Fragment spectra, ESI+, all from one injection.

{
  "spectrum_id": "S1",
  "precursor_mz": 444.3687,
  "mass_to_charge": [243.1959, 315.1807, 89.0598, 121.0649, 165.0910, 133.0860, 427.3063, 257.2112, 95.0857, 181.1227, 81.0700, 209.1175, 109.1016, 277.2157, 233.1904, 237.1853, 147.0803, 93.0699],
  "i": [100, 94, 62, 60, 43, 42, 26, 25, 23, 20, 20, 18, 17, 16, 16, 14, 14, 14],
  "ion": ["C14H27O3+", "", "", "C8H9O+", "C10H13O2+", "", "", "C15H29O3+", "C7H11+", "C11H17O2+", "C6H9+", "C12H17O3+", "C8H13+", "", "C16H25O+", "C15H25O2+", "C10H11O+", "C7H9+"]
}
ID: Tentative composition C25H50NO5+. (p = 0.56). tR 11.3 min.

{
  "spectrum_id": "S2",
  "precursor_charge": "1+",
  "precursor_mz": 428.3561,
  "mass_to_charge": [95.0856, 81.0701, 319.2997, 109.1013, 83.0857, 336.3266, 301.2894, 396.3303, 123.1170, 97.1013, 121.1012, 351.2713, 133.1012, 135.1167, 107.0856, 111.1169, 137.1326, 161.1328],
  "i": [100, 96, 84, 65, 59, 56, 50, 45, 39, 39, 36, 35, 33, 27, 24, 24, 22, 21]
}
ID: Mass differences fit CH4O to 396.3303. Candidate ion formulas, none certain: C25H50NO2S+ (score 0.84, explains 100%). If right, neutral C25H49NO2S, [M+H]+. If C25H50NO2S+: fragments: 396.3303 C24H46NOS+, 351.2713 C22H39OS+, 336.3266 C22H42NO+, 319.2997 C22H39O+, 301.2894 C22H37+, 161.1328 C12H17+, 137.1326 C10H17+, 135.1167 C10H15+, 133.1012 C10H13+, 123.1170 C9H15+, 121.1012 C9H13+, 111.1169 C8H15+, 109.1013 C8H13+, 107.0856 C8H11+, 97.1013 C7H13+, 95.0856 C7H11+, 83.0857 C6H11+, 81.0701 C6H9+. tR 11.8 min.

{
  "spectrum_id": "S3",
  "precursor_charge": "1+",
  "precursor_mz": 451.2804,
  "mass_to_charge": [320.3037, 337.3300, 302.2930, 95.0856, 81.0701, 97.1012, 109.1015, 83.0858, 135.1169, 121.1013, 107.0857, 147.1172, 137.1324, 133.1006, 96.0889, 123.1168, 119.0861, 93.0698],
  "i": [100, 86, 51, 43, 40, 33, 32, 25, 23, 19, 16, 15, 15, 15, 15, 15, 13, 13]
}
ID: By mass alone: 147.1172 C11H15+, 137.1324 C10H17+, 135.1169 C10H15+, 123.1168 C9H15+, 121.1013 C9H13+, 109.1015 C8H13+, 107.0857 C8H11+, 97.1012 C7H13+, 95.0856 C7H11+, 93.0698 C7H9+, 83.0858 C6H11+, 81.0701 C6H9+. tR 11.9 min.

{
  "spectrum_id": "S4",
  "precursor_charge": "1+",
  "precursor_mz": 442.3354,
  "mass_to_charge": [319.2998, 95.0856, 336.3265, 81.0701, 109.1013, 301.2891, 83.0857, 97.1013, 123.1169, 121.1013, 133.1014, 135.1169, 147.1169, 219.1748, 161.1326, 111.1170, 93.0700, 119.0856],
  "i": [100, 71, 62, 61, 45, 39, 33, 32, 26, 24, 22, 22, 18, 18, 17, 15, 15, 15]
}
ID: Candidate ion formulas, none certain: C25H48NO3S+ (score 0.87, explains 100%). If right, neutral C25H47NO3S, [M+H]+. If C25H48NO3S+: fragments: 336.3265 C22H42NO+, 319.2998 C22H39O+, 301.2891 C22H37+, 219.1748 C15H23O+, 161.1326 C12H17+, 147.1169 C11H15+, 135.1169 C10H15+, 133.1014 C10H13+, 123.1169 C9H15+, 121.1013 C9H13+, 119.0856 C9H11+, 111.1170 C8H15+, 109.1013 C8H13+, 97.1013 C7H13+, 95.0856 C7H11+, 93.0700 C7H9+, 83.0857 C6H11+, 81.0701 C6H9+. tR 11.4 min.

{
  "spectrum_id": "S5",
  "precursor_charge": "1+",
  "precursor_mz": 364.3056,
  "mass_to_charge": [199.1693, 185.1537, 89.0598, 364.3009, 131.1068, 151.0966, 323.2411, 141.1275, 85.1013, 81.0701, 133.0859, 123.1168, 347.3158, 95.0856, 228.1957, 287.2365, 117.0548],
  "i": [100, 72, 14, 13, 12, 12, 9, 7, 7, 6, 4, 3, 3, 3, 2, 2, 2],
  "ion": ["C12H23O2+", "C11H21O2+", "", "", "C7H15O2+", "C6H15O4+", "", "C9H17O+", "C6H13+", "C6H9+", "", "", "", "", "", "", ""]
}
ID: Ion C19H42NO5+, likely [M+NH4]+ of C19H38O5; structure open. Likely class: Fatty Acyls. (p = 0.86). tR 11.1 min.

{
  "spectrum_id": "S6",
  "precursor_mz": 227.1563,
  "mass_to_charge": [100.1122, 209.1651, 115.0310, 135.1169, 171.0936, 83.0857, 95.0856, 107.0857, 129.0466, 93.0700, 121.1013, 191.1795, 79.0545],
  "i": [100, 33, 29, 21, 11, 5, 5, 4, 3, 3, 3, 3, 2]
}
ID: Mass differences fit C4H8 to 171.0936. By mass alone: 135.1169 C10H15+, 100.1122 C6H14N+, 95.0856 C7H11+, 83.0857 C6H11+. tR 11.5 min.

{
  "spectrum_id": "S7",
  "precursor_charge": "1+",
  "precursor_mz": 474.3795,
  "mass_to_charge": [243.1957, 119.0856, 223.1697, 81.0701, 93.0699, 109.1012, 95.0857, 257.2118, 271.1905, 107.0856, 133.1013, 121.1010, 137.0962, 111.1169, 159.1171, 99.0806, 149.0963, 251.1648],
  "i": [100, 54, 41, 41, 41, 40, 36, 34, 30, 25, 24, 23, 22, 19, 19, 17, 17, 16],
  "ion": ["C14H27O3+", "C9H11+", "C14H23O2+", "C6H9+", "C7H9+", "C8H13+", "C7H11+", "C15H29O3+", "C15H27O4+", "C8H11+", "C10H13+", "C9H13+", "C9H13O+", "C8H15+", "C12H15+", "C6H11O+", "C10H13O+", "C15H23O3+"]
}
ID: Tentative composition C26H52NO6+. A better scan would help confirm this. (p = 0.74). tR 11.3 min.

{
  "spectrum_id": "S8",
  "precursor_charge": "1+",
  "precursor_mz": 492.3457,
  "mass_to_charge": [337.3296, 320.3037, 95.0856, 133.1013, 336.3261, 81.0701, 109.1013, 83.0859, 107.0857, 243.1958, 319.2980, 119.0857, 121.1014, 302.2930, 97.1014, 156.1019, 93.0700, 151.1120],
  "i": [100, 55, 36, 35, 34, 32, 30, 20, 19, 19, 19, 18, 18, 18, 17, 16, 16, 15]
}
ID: By mass alone: 156.1019 C8H14NO2+, 151.1120 C10H15O+, 133.1013 C10H13+, 121.1014 C9H13+, 119.0857 C9H11+, 109.1013 C8H13+, 107.0857 C8H11+, 97.1014 C7H13+, 95.0856 C7H11+, 93.0700 C7H9+, 83.0859 C6H11+, 81.0701 C6H9+. tR 11.2 min.

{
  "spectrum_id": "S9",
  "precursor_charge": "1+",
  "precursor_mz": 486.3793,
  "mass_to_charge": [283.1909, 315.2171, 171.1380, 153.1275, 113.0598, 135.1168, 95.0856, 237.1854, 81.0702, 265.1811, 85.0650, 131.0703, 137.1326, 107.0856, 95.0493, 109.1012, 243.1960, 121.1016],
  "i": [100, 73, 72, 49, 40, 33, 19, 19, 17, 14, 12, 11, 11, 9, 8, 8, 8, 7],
  "ion": ["C16H27O4+", "C17H31O5+", "C10H19O2+", "C10H17O+", "C6H9O2+", "C10H15+", "C7H11+", "C15H25O2+", "C6H9+", "", "C5H9O+", "C6H11O3+", "C10H17+", "C8H11+", "C6H7O+", "C8H13+", "C14H27O3+", "C9H13+"]
}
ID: Ion C27H52NO6+, likely [M+NH4]+ of C27H48O6; structure open. (p = 0.90). tR 11.8 min.

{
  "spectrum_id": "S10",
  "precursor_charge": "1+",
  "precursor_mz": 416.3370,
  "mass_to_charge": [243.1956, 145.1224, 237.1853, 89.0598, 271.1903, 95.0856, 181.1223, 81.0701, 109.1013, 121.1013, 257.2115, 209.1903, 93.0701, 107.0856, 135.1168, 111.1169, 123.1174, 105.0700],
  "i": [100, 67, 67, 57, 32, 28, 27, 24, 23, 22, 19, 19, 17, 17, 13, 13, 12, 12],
  "ion": ["C14H27O3+", "C8H17O2+", "", "", "C15H27O4+", "C7H11+", "C11H17O2+", "C6H9+", "C8H13+", "C9H13+", "C15H29O3+", "C14H25O+", "C7H9+", "C8H11+", "C10H15+", "C8H15+", "C9H15+", "C8H9+"]
}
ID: Tentative composition C23H46NO5+. (p = 0.56). tR 11.2 min.

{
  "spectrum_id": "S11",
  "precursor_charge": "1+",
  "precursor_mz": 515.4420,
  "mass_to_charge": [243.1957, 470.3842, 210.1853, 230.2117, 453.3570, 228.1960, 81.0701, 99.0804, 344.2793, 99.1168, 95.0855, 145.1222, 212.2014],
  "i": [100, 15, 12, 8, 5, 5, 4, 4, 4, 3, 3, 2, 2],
  "ion": ["C14H27O3+", "C27H52NO5+ (loss of C2H7N)", "C13H24NO+", "C13H28NO2+", "", "C13H26NO2+", "C6H9+", "", "", "", "", "", ""]
}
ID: Tentative composition C29H59N2O5+. Another ion of the same compound would help confirm this. (p = 0.57). tR 11.3 min.

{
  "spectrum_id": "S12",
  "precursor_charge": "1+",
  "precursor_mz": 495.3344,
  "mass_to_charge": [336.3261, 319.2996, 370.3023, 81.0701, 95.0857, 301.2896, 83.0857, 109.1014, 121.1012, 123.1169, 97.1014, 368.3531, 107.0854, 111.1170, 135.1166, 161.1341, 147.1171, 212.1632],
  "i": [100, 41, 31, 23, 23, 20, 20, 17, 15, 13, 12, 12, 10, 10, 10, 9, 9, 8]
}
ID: By mass alone: 147.1171 C11H15+, 135.1166 C10H15+, 123.1169 C9H15+, 121.1012 C9H13+, 111.1170 C8H15+, 109.1014 C8H13+, 107.0854 C8H11+, 97.1014 C7H13+, 95.0857 C7H11+, 83.0857 C6H11+, 81.0701 C6H9+. tR 11.9 min.

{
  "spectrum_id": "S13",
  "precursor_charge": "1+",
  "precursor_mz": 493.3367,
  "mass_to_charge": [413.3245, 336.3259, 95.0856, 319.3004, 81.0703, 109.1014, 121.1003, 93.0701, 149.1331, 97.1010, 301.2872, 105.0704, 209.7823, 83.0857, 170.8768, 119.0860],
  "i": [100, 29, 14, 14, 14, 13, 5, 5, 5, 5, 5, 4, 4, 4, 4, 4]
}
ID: By mass alone: 109.1014 C8H13+, 95.0856 C7H11+, 93.0701 C7H9+, 81.0703 C6H9+. tR 11.9 min.

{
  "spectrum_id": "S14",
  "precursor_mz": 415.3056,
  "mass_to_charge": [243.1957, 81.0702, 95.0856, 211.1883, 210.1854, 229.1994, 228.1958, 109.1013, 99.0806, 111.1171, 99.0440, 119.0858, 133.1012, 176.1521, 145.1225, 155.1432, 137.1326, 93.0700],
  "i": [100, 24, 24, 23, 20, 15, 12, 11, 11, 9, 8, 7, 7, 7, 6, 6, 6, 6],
  "ion": ["C14H27O3+", "C6H9+", "C7H11+", "", "", "", "", "C8H13+", "C6H11O+", "C8H15+", "C5H7O2+", "C9H11+", "C10H13+", "", "C8H17O2+", "C10H19O+", "C10H17+", "C7H9+"]
}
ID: Tentative composition C23H43O6+. (p = 0.72). tR 11.3 min.

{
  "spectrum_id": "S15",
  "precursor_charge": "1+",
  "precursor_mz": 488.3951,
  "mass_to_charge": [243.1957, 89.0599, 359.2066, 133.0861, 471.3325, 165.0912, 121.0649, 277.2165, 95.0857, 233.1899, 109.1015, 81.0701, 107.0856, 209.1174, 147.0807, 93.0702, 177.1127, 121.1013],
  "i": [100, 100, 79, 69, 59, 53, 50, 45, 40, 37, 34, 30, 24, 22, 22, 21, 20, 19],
  "ion": ["C14H27O3+", "", "", "", "", "C10H13O2+", "C8H9O+", "", "C7H11+", "C16H25O+", "C8H13+", "C6H9+", "C8H11+", "C12H17O3+", "C10H11O+", "C7H9+", "", "C9H13+"]
}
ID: Tentative composition C27H54NO6+. tR 11.5 min.

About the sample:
Source given for the study: environmental samples
Mass spectrometer: Q Exactive
Study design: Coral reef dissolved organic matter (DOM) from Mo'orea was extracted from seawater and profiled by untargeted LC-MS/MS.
Method: Q Exactive LC-MS/MS, PPL extract
Setting: coral reef, Mo'orea
Material: seawater DOM (PPL extract)
Data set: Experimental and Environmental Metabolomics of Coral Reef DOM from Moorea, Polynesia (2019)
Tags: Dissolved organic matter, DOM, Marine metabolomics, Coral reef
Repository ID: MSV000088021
